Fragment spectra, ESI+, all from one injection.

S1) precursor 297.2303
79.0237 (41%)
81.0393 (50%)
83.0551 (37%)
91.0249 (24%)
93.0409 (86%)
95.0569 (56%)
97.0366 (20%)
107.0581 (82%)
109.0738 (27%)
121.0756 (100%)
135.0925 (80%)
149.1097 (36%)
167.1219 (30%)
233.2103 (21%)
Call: By mass alone: 121.0756 C7H9N2+. No formula scored well. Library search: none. tR 327 s.

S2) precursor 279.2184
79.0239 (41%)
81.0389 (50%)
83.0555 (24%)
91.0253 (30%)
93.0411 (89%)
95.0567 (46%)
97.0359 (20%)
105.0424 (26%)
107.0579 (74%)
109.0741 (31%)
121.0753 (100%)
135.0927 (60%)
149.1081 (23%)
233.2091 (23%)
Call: By mass alone: 121.0753 C7H9N2+. No formula scored well. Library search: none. tR 332 s.

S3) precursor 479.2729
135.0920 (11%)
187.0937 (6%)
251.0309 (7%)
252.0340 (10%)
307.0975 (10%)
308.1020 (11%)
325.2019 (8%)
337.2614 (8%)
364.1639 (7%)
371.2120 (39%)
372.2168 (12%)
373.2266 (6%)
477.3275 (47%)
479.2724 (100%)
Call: By mass alone: 135.0920 C8H11N2+. No formula scored well. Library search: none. tR 345 s.

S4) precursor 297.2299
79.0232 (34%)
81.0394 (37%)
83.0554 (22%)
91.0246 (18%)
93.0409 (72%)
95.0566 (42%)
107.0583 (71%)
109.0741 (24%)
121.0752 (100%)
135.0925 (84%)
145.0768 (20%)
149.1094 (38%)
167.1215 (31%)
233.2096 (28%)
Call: By mass alone: 121.0752 C7H9N2+. No formula scored well. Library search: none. tR 332 s.

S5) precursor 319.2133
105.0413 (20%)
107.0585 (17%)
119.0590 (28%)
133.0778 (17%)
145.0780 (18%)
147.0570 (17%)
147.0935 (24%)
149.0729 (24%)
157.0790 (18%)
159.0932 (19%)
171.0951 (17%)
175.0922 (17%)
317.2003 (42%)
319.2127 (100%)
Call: No formula scored well. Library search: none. tR 322 s.

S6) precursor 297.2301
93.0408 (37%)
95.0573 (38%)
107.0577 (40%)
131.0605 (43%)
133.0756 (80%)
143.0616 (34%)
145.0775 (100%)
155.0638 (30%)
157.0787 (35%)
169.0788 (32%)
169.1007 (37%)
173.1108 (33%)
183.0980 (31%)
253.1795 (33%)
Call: By mass alone: 169.1007 C13H13+, 133.0756 C8H9N2+. No formula scored well. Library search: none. tR 329 s.

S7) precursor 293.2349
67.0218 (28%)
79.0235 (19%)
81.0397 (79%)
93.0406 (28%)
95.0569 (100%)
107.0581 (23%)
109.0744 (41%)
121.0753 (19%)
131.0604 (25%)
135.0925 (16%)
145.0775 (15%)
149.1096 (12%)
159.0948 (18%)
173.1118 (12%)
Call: No formula scored well. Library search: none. tR 338 s.

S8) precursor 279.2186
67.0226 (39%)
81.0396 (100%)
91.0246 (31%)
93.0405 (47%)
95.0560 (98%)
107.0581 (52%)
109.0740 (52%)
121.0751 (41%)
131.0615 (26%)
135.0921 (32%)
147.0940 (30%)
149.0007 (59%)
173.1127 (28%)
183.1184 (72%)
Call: By mass alone: 135.0921 C8H11N2+. No formula scored well. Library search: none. tR 322 s.

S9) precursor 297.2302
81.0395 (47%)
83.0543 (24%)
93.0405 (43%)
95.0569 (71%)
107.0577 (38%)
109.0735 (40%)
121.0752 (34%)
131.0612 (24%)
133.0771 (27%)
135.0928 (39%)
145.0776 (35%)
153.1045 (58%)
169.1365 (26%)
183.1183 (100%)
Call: By mass alone: 121.0752 C7H9N2+. No formula scored well. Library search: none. tR 323 s.

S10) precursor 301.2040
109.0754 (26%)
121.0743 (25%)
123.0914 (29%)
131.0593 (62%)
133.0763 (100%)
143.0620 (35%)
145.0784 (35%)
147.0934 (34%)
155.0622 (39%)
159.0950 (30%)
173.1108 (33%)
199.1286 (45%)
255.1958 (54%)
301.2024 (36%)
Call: By mass alone: 133.0763 C8H9N2+, 123.0914 C7H11N2+, 109.0754 C6H9N2+. No formula scored well. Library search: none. tR 337 s.

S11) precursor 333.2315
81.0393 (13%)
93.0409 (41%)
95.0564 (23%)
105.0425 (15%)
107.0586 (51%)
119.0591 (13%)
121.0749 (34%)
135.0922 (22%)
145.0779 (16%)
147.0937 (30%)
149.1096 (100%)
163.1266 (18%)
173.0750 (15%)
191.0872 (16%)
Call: No formula scored well. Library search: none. tR 343 s.

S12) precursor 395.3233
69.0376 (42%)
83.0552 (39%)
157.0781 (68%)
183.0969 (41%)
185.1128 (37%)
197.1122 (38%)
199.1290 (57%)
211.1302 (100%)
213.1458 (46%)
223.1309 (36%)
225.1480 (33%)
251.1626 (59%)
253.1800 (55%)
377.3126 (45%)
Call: Losses from the precursor: H2O to 377.3126. No formula scored well. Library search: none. tR 351 s.

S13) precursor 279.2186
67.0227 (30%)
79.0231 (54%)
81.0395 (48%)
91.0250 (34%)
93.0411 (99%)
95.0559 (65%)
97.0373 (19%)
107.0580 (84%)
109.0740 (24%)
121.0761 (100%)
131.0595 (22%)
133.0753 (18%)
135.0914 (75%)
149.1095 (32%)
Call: By mass alone: 135.0914 C8H11N2+, 133.0753 C8H9N2+, 121.0761 C7H9N2+. No formula scored well. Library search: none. tR 327 s.

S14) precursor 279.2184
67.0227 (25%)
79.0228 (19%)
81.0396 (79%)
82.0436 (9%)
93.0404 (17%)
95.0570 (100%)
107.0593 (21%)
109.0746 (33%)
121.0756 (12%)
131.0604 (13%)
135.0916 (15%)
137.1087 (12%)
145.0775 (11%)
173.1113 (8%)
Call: By mass alone: 135.0916 C8H11N2+, 121.0756 C7H9N2+. No formula scored well. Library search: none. tR 338 s.

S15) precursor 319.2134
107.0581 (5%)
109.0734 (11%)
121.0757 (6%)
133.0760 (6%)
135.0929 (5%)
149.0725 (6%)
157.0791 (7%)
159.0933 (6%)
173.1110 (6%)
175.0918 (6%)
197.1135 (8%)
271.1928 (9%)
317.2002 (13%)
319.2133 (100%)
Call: By mass alone: 133.0760 C8H9N2+, 121.0757 C7H9N2+. No formula scored well. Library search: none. tR 326 s.

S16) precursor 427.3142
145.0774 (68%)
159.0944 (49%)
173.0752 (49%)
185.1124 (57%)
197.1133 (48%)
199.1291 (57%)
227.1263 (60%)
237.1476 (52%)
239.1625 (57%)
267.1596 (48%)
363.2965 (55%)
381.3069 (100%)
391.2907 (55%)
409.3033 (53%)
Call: Losses from the precursor: H2O to 409.3033, 2 H2O to 391.2907, CH2O2 to 381.3069, CH2O2 + H2O to 363.2965. No formula scored well. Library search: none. tR 321 s.

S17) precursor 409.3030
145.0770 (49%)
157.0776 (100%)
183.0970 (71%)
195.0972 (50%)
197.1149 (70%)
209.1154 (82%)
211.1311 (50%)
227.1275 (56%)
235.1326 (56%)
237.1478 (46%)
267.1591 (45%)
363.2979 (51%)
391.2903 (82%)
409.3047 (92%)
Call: Losses from the precursor: H2O to 391.2903, CH2O2 to 363.2979. No formula scored well. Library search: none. tR 342 s.

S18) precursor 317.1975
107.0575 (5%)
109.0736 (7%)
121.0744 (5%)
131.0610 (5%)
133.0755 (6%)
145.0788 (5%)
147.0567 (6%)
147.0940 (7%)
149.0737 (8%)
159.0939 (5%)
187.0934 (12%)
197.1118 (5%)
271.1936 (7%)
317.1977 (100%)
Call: By mass alone: 133.0755 C8H9N2+. No formula scored well. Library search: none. tR 314 s.

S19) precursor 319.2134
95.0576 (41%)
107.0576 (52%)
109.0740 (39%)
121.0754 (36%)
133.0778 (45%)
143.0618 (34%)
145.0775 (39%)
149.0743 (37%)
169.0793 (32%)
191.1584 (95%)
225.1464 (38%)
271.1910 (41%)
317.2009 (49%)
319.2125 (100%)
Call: By mass alone: 121.0754 C7H9N2+. No formula scored well. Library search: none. tR 327 s.

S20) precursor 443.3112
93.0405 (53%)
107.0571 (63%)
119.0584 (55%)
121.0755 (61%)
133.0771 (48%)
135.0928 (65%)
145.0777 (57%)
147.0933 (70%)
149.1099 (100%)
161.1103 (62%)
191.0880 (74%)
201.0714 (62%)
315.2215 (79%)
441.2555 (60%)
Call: By mass alone: 121.0755 C7H9N2+. No formula scored well. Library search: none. tR 346 s.

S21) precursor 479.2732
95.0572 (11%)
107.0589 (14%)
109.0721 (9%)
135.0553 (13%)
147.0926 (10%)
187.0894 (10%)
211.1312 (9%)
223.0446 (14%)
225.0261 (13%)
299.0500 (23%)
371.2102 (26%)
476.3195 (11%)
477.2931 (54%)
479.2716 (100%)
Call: No formula scored well. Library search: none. tR 348 s.

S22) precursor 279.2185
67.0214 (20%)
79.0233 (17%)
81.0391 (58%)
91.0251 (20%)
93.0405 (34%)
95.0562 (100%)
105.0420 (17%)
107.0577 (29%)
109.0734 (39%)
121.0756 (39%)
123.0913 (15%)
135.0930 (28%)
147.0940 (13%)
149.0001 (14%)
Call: By mass alone: 123.0913 C7H11N2+, 121.0756 C7H9N2+. No formula scored well. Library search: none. tR 345 s.

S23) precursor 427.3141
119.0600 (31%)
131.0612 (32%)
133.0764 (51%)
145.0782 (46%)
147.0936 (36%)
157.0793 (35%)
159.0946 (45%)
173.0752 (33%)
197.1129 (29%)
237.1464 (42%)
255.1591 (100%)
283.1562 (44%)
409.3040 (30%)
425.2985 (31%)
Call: Losses from the precursor: H2O to 409.3040. By mass alone: 133.0764 C8H9N2+, 119.0600 C7H7N2+. No formula scored well. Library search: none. tR 342 s.

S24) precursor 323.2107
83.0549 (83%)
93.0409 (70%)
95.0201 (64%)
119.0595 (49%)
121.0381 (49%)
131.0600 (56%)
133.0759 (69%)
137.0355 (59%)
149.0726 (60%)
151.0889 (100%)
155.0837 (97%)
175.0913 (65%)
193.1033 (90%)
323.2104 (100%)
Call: By mass alone: 133.0759 C8H9N2+, 131.0600 C8H7N2+, 119.0595 C7H7N2+. No formula scored well. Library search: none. tR 316 s.

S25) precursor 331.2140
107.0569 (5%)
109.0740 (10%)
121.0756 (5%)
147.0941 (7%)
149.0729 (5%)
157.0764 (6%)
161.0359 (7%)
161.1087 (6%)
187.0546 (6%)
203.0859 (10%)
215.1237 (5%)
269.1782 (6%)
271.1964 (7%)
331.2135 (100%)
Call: By mass alone: 157.0764 C10H9N2+, 121.0756 C7H9N2+. No formula scored well. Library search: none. tR 348 s.

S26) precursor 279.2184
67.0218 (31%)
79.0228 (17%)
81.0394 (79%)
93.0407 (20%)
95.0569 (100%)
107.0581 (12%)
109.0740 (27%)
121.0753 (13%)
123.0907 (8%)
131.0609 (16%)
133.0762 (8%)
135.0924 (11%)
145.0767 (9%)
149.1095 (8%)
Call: By mass alone: 133.0762 C8H9N2+, 121.0753 C7H9N2+. No formula scored well. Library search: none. tR 341 s.

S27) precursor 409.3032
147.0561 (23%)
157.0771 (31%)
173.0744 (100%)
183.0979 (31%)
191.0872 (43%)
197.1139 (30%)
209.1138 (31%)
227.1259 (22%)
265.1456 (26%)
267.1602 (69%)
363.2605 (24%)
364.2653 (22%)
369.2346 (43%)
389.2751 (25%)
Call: Losses from the precursor: C2H6O to 363.2605. No formula scored well. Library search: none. tR 350 s.

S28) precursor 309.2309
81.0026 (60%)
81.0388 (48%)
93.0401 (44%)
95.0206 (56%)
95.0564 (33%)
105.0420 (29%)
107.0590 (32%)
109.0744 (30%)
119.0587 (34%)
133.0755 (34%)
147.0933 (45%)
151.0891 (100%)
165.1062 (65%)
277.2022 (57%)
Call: By mass alone: 133.0755 C8H9N2+. No formula scored well. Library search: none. tR 348 s.

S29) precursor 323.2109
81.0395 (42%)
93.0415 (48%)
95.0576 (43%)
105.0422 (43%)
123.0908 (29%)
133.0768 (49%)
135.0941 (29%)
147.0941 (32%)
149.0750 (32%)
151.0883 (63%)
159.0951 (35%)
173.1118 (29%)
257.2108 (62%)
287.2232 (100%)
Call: No formula scored well. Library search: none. tR 318 s.

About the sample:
Sample origin: Tricholoma portentosum
Acquired on: impact HD
Setting: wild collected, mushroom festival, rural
Material: mushroom fruiting body tissue
Extract: methanol
Title: Mount Pisgah Mushrooms 2019 Samples
